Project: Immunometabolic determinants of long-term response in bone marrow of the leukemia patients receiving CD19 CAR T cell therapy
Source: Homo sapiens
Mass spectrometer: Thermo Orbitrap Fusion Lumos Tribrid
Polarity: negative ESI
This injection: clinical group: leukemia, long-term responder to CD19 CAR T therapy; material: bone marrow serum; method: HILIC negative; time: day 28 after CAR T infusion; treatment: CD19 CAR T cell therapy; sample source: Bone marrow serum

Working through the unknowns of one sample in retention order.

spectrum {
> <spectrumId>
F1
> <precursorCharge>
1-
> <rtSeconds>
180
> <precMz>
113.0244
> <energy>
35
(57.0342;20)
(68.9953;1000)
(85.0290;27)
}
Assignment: Likely formula C5H6O3 ([M-H]-, ion C5H5O3-). Some main peaks are unassigned, so the spectrum may be mixed. The spectrum may be mixed.

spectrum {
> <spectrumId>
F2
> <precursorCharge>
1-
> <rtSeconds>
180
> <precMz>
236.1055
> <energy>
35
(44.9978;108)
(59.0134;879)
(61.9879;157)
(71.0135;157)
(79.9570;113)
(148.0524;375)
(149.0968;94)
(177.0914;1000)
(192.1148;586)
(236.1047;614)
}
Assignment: Formula candidates: C9H19NO4P- (score 0.11, explains 84%). Losses from the precursor: CO2 to 192.1148. Low-mass fragments fit 71.0135 C3H3O2-, 59.0134 C2H3O2-.

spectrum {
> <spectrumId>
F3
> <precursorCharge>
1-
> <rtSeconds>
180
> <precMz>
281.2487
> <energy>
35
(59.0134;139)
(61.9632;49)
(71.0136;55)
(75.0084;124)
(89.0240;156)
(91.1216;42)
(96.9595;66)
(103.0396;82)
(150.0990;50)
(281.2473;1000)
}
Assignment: Ion formula C18H33O2-; adduct and structure open.
